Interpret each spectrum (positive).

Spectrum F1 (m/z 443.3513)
119.085 | 460 [C9H11+]
133.102 | 303 [C10H13+]
137.097 | 257 [C9H13O+]
145.102 | 407 [C11H13+]
149.098 | 579
151.075 | 310 [C9H11O2+]
165.091 | 999 [C10H13O2+]
175.149 | 352 [C13H19+]
189.127 | 324 [C13H17O+]
189.165 | 365 [C14H21+]
205.124 | 277 [C13H17O2+]
221.154 | 282 [C14H21O2+]
407.329 | 277 [C29H43O+]
443.352 | 377 [precursor]
Assignment: Tentative composition C29H47O3+. Estimated probability 0.53. Retention time: 561 s.

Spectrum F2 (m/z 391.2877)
107.086 | 179 [C8H11+]
133.102 | 182 [C10H13+]
145.102 | 222 [C11H13+]
147.118 | 287 [C11H15+]
159.117 | 160 [C12H15+]
161.133 | 150 [C12H17+]
199.149 | 184 [C15H19+]
201.165 | 276 [C15H21+]
213.165 | 213 [C16H21+]
215.181 | 999 [C16H23+]
309.260 | 300 [C23H33+]
327.271 | 720 [C23H35O+]
337.255 | 222 [C24H33O+]
355.266 | 414 [C24H35O2+]
Assignment: Likely formula C24H38O4 ([M+H]+, ion C24H39O4+). Estimated probability 0.84. Retention time: 444 s.
Ranked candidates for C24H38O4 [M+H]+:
- 3alpha,12beta-Dihydroxy-5beta-chol-9(11)-en-24-oic Acid, CC(CCC(=O)O)C1CCC2C3CCC4CC(O)CCC4(C)C3=CC(O)C12C, p=30%
- 7beta-Hydroxy-12-oxo-5beta-cholan-24-oic Acid, CC(CCC(=O)O)C1CCC2C3C(O)CC4CCCCC4(C)C3CC(=O)C12C, p=8%
- 3a,7k-chenodeoxy-cholic-acid, CC(CCC(=O)O)C1CCC2C3C(=O)CC4CC(O)CCC4(C)C3CCC12C, p=5%
- CC(CC(O)C(=O)O)C1CCC2C3CCC4CCCCC4(C)C3CC(=O)C12C, p=4%
- not listed, p=53%

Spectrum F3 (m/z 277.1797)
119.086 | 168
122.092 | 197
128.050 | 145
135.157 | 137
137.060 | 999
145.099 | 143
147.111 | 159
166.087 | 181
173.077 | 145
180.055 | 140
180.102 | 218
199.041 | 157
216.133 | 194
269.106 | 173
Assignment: The ion is C17H25O3+. A better scan would help confirm this. Much of the strong signal is not assigned to this ion. Retention time: 514 s.

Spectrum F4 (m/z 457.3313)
133.100 | 487 [C10H13+]
149.094 | 500
159.113 | 257
161.131 | 319 [C12H17+]
165.090 | 999 [C10H13O2+]
175.149 | 254 [C13H19+]
187.150 | 240 [C14H19+]
189.164 | 405 [C14H21+]
191.177 | 357 [C14H23+]
193.155 | 276
203.176 | 259
205.125 | 290
215.173 | 283
439.319 | 240 [C29H43O3+]
Assignment: Tentative composition C29H45O4+. Estimated probability 0.78. Retention time: 544 s.

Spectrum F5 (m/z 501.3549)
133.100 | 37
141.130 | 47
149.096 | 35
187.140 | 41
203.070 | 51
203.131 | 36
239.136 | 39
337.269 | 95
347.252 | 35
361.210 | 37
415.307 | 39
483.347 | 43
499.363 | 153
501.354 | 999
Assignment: Tentative composition C31H49O5+. A better scan would help confirm this. Retention time: 547 s.

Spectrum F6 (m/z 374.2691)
107.048 | 93 [C7H7O+]
107.085 | 182 [C8H11+]
123.044 | 999 [C7H7O2+]
124.047 | 203
133.066 | 97 [C9H9O+]
133.096 | 96
145.071 | 106
163.076 | 401 [C10H11O2+]
177.090 | 136 [C11H13O2+]
185.132 | 157 [C14H17+]
229.160 | 139 [C16H21O+]
257.173 | 85
301.175 | 85
374.268 | 506 [precursor]
Assignment: Tentative composition C23H36NO3+. Estimated probability 0.66. Retention time: 558 s.

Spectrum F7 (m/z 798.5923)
309.258 | 203 [C23H33+]
310.262 | 60
337.251 | 135 [C24H33O+]
338.258 | 48
355.264 | 406 [C24H35O2+]
356.266 | 174
373.275 | 919 [C24H37O3+]
374.279 | 318
375.282 | 63
391.286 | 999 [C24H39O4+]
392.289 | 239
409.180 | 107 [C28H25O3+]
411.252 | 49 [C26H35O4+]
413.268 | 553 [C26H37O4+]
Assignment: [2M+NH4]+ of C24H38O4; a weak lead is 12-Ketolithocholic acid, CC(CCC(=O)O)C1CCC2C3CCC4CC(O)CCC4(C)C3CC(=O)C12C or something close to it. This ion alone may not settle the call. Estimated probability 0.63. Retention time: 476 s.

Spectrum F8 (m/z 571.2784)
112.075 | 403 [C6H10NO+]
166.086 | 541 [C9H12NO2+]
192.101 | 507 [C11H14NO2+]
201.051 | 389 [C7H9N2O5+]
225.052 | 361
310.147 | 739
336.160 | 472 [C21H22NO3+]
338.137 | 484 [C20H20NO4+]
345.115 | 329 [C22H17O4+]
373.105 | 599 [C23H17O5+]
374.109 | 296
458.194 | 345 [C28H28NO5+]
486.189 | 999 [C29H28NO6+]
487.199 | 339 [C32H27N2O3+]
Assignment: Likely formula C34H38N2O6 ([M+H]+, ion C34H39N2O6+). Likely class: Benzodioxoles. A better scan would help confirm this. Estimated probability 0.88. Retention time: 574 s.
Ranked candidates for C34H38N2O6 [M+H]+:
- O=C(C1C=CC(c2ccc3c(c2)OCO3)C(C=Cc2ccc3c(c2)OCO3)C1C(=O)N1CCCCC1)N1CCCCC1, p=23%
- O=C(C1C=CC(c2ccc3c(c2)OCO3)C(C(=O)N2CCCCC2)C1C=Cc1ccc2c(c1)OCO2)N1CCCCC1, p=10%
- Pipercyclobutanamide A(rel), O=C(C=CC1C(C=Cc2ccc3c(c2)OCO3)C(C(=O)N2CCCCC2)C1c1ccc2c(c1)OCO2)N1CCCCC1, p=4%
- O=C(C=CC1C(c2ccc3c(c2)OCO3)C=CC(C(=O)N2CCCCC2)C1c1ccc2c(c1)OCO2)N1CCCCC1, p=4%
- not listed, p=59%

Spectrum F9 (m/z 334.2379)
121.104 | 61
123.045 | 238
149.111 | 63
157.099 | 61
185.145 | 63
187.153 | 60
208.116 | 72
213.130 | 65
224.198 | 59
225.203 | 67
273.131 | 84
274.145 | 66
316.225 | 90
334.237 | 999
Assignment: Tentative composition C20H32NO3+. Retention time: 480 s.

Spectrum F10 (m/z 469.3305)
107.085 | 388 [C8H11+]
121.104 | 532
131.087 | 318 [C10H11+]
147.113 | 513
151.073 | 329
159.117 | 390 [C12H15+]
173.133 | 436 [C13H17+]
185.131 | 447 [C14H17+]
187.148 | 686 [C14H19+]
191.180 | 521 [C14H23+]
192.112 | 423
219.137 | 999 [C14H19O2+]
231.133 | 344
233.154 | 749 [C15H21O2+]
Assignment: Tentative composition C30H45O4+. Estimated probability 0.83. Retention time: 538 s.
Ranked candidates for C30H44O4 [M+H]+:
- CC1(C)CCC23CCC4(C)C(CCC5C6(C)CC(=O)C(=O)C(C)(C)C6CCC54C)C2C1OC3=O, p=6%
- CC1(C(=O)O)CCC2(C)CCC3(C)C(=C2C1)CC(=O)C1C2(C)CCC(=O)C(C)(C)C2CCC13C, p=5%
- not listed, p=89%

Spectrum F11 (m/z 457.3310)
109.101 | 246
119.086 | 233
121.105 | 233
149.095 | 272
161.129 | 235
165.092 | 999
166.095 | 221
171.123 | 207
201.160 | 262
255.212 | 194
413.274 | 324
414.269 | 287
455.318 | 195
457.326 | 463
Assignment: Tentative composition C29H45O4+. Retention time: 487 s.

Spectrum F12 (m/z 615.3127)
180.105 | 217
202.082 | 831
203.089 | 367
293.209 | 398
311.134 | 244
315.166 | 726
317.207 | 871
320.253 | 999
321.246 | 614 [C14H33N4O4+]
323.141 | 239
327.171 | 414
328.179 | 213
347.259 | 239
615.320 | 385 [precursor]
Assignment: Tentative composition C33H44N4NaO6+. A better scan would help confirm this. Estimated probability 0.57. Retention time: 583 s.

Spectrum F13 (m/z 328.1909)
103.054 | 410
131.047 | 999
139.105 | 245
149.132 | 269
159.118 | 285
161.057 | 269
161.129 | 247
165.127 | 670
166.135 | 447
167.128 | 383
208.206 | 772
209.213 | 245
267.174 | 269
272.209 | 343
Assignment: Tentative composition C20H26NO3+. Much of the strong signal is not assigned to this ion. Retention time: 540 s.

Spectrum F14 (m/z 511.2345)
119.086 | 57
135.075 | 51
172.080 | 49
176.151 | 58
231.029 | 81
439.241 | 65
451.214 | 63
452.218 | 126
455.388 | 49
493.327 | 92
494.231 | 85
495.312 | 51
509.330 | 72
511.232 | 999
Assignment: Tentative composition C27H36NaO8+. A better scan would help confirm this. Retention time: 572 s.

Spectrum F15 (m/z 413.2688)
107.085 | 70
119.086 | 342 [C9H11+]
121.105 | 58
135.080 | 80 [C9H11O+]
135.117 | 99 [C10H15+]
147.116 | 109
161.134 | 59 [C12H17+]
199.149 | 82 [C15H19+]
215.178 | 57
337.250 | 107
355.266 | 118 [C24H35O2+]
357.278 | 153
358.284 | 127
413.268 | 999 [precursor]
Assignment: Tentative composition C24H38NaO4+. Estimated probability 0.57. Retention time: 508 s.
Ranked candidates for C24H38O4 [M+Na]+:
- 12-Ketolithocholic acid, CC(CCC(=O)O)C1CCC2C3CCC4CC(O)CCC4(C)C3CC(=O)C12C, p=10%
- not listed, p=90%

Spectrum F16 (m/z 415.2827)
107.086 | 113 [C8H11+]
109.103 | 67 [C8H13+]
119.085 | 192 [C9H11+]
133.100 | 57
135.116 | 101
147.116 | 100 [C11H15+]
149.130 | 103
159.116 | 62
161.131 | 63
215.178 | 135
221.149 | 80 [C12H22NaO2+]
357.279 | 281
358.284 | 106
415.283 | 999
Assignment: Likely ChenoDeoxyCholic acid, CC(CCC(=O)O)C1CCC2C3C(O)CC4CC(O)CCC4(C)C3CCC12C or a close isomer (C24H40O4, [M+Na]+). Estimated probability 0.76. Retention time: 502 s.
Ranked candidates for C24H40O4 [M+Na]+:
- Deoxycholic acid, CC(CCC(=O)O)C1CCC2C3CCC4CC(O)CCC4(C)C3CC(O)C12C, p=7%
- ChenoDeoxyCholic acid, CC(CCC(=O)O)C1CCC2C3C(O)CC4CC(O)CCC4(C)C3CCC12C, p=4%
- not listed, p=89%

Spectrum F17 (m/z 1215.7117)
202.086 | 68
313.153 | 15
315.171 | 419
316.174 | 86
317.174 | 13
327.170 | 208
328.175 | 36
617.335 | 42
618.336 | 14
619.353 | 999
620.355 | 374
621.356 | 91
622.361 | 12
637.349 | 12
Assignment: Tentative composition C66H96N8NaO12+. Much of the strong signal is not assigned to this ion. Retention time: 451 s.

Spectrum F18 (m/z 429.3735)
121.068 | 73
139.075 | 102 [C8H11O2+]
145.102 | 87 [C11H13+]
149.096 | 999 [C10H13O+]
150.099 | 92
157.100 | 90 [C12H13+]
174.104 | 144
175.111 | 308 [C12H15O+]
189.126 | 866 [C13H17O+]
190.132 | 133
203.142 | 241 [C14H19O+]
251.178 | 145
269.189 | 172
287.199 | 149 [C19H27O2+]
Assignment: Tentative composition C29H49O2+. A better scan would help confirm this. Estimated probability 0.83. Retention time: 551 s.

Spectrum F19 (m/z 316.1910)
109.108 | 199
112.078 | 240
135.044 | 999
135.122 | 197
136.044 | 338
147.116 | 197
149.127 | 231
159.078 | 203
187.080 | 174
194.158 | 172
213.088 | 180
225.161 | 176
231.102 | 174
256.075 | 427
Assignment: Tentative composition C19H26NO3+. A better scan would help confirm this. Much of the strong signal is not assigned to this ion. Retention time: 522 s.

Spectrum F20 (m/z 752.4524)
56.969 | 91
119.087 | 86 [C9H11+]
162.020 | 177 [C5H8NO3S+]
165.091 | 350 [C10H13O2+]
166.092 | 180
179.048 | 260
217.118 | 87 [C9H17N2O4+]
233.059 | 195
293.198 | 115
308.088 | 999
309.095 | 127
310.083 | 138
427.355 | 230
592.414 | 93
Assignment: Likely formula C39H65N3O9S ([M+H]+, ion C39H66N3O9S+). A better scan would help confirm this. Estimated probability 0.77. Retention time: 556 s.

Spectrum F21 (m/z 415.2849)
109.102 | 262 [C8H13+]
119.087 | 291 [C9H11+]
135.118 | 453 [C10H15+]
147.117 | 448 [C11H15+]
149.132 | 346 [C11H17+]
159.117 | 308 [C12H15+]
161.133 | 590 [C12H17+]
163.150 | 287
215.178 | 303
247.168 | 253
339.268 | 395
357.280 | 999
358.285 | 618
415.283 | 568 [precursor]
Assignment: Likely formula C24H40O4 ([M+Na]+, ion C24H40NaO4+). A better scan would help confirm this. Estimated probability 0.82. Retention time: 468 s.
Ranked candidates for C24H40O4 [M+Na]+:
- Deoxycholic acid, CC(CCC(=O)O)C1CCC2C3CCC4CC(O)CCC4(C)C3CC(O)C12C, p=21%
- 1beta,3alpha-Dihydroxy-5beta-cholan-24-oic Acid, CC(CCC(=O)O)C1CCC2C3CCC4CC(O)CC(O)C4(C)C3CCC12C, p=8%
- CC(CCC(=O)O)C1CCC2C3CCC4CC(O)CCC4(C)C3C(O)CC12C, p=6%
- 3beta,4beta-Dihydroxy-5beta-cholan-24-oic acid, CC(CCC(=O)O)C1CCC2C3CCC4C(O)C(O)CCC4(C)C3CCC12C, p=6%
- ChenoDeoxyCholic acid, CC(CCC(=O)O)C1CCC2C3C(O)CC4CC(O)CCC4(C)C3CCC12C, p=5%
- not listed, p=54%

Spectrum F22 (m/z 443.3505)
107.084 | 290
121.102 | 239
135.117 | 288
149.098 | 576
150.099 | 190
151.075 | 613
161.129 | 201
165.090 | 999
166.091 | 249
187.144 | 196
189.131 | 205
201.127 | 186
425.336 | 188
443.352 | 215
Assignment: Tentative composition C29H47O3+. A better scan would help confirm this. Retention time: 526 s.

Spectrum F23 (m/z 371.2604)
117.034 | 235 [C8H5O+]
145.029 | 970 [C9H5O2+]
145.101 | 250 [C11H13+]
146.033 | 143
147.117 | 381 [C11H15+]
149.060 | 168 [C9H9O2+]
161.060 | 297 [C10H9O2+]
177.055 | 999 [C10H9O3+]
178.058 | 213
199.148 | 154 [C15H19+]
253.086 | 215
268.262 | 252
285.111 | 178
325.252 | 205 [C23H33O+]
Assignment: Tentatively 3,12-Diketocholanic acid, CC(CCC(=O)O)C1CCC2C3CCC4CC(=O)CCC4(C)C3CC(=O)C12C (C24H36O4, [M+H-H2O]+). Likely class: Steroids and steroid derivatives. A better scan would help confirm this. Estimated probability 0.56. Retention time: 480 s.
Ranked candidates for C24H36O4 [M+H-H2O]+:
- 3,12-Diketocholanic acid, CC(CCC(=O)O)C1CCC2C3CCC4CC(=O)CCC4(C)C3CC(=O)C12C, p=56%
- 7,12-Dioxo-5beta-cholan-24-oic acid, CC(CCC(=O)O)C1CCC2C3C(=O)CC4CCCCC4(C)C3CC(=O)C12C, p=4%
- not listed, p=40%

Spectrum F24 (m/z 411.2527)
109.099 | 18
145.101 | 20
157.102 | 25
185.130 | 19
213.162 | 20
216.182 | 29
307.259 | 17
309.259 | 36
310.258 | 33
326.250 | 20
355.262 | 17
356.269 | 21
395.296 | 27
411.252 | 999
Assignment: The ion is C24H36NaO4+. This ion alone may not settle the call. Retention time: 481 s.

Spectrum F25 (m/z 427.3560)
95.085 | 337 [C7H11+]
121.098 | 526
145.103 | 301
147.117 | 454 [C11H15+]
149.095 | 999 [C10H13O+]
159.116 | 264 [C12H15+]
161.131 | 326 [C12H17+]
173.130 | 287
175.113 | 311 [C12H15O+]
175.146 | 309 [C13H19+]
189.127 | 667 [C13H17O+]
189.163 | 449 [C14H21+]
201.163 | 401 [C15H21+]
205.158 | 359 [C14H21O+]
Assignment: Tentative composition C29H47O2+. Estimated probability 0.90. Retention time: 567 s.

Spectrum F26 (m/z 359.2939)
95.085 | 376 [C7H11+]
107.085 | 579 [C8H11+]
109.101 | 470 [C8H13+]
121.100 | 602 [C9H13+]
135.116 | 929 [C10H15+]
147.116 | 364 [C11H15+]
149.132 | 999 [C11H17+]
159.114 | 318
161.131 | 301 [C12H17+]
163.147 | 514 [C12H19+]
177.162 | 327 [C13H21+]
181.122 | 343 [C11H17O2+]
323.270 | 360 [C24H35+]
359.291 | 528 [precursor]
Assignment: Tentatively Lithocholic acid, CC(CCC(=O)O)C1CCC2C3CCC4CC(O)CCC4(C)C3CCC12C (C24H40O3, [M+H-H2O]+). Estimated probability 0.58. Retention time: 587 s.
Ranked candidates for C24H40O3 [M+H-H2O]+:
- Lithocholic acid, CC(CCC(=O)O)C1CCC2C3CCC4CC(O)CCC4(C)C3CCC12C, p=58%
- CC(CCC(=O)O)C1CCC2C3CCC4CCCC(O)C4(C)C3CCC12C, p=4%
- 7alpha-Hydroxy-5beta-cholan-24-oic Acid, CC(CCC(=O)O)C1CCC2C3C(O)CC4CCCCC4(C)C3CCC12C, p=3%
- not listed, p=35%

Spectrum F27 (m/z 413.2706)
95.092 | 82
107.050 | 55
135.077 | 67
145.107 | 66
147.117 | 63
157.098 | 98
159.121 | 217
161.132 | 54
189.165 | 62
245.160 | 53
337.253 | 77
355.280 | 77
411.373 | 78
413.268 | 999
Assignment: Tentative composition C24H38NaO4+. A better scan would help confirm this. Retention time: 446 s.

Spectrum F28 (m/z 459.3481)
121.102 | 126 [C9H13+]
133.098 | 101
135.114 | 158
136.079 | 127
145.098 | 88
149.096 | 999 [C10H13O+]
150.099 | 178
159.119 | 94
165.089 | 447 [C10H13O2+]
166.095 | 86
175.110 | 126 [C12H15O+]
205.121 | 134 [C13H17O2+]
217.118 | 108
457.325 | 141
Assignment: Tentative composition C29H47O4+. A better scan would help confirm this. Estimated probability 0.82. Retention time: 585 s.

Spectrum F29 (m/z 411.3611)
119.087 | 99 [C9H11+]
129.100 | 79
130.079 | 69
143.076 | 74
149.094 | 999 [C10H13O+]
150.100 | 219
161.096 | 101 [C11H13O+]
173.074 | 78
175.109 | 191 [C7H15N2O3+]
189.126 | 513 [C13H17O+]
190.126 | 195
203.141 | 97
261.183 | 85
411.357 | 102 [precursor]
Assignment: A weak lead: FA 18:1 amide of lysine, C24H46N2O3, [M+H]+. Estimated probability 0.52. Retention time: 544 s.

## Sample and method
Organism: Homo sapiens
Acquired on: maXis
Study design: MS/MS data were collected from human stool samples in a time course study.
Method: maXis instrument, MS/MS
Material: stool
Dataset: Human Stool Study from Human Stool
Repository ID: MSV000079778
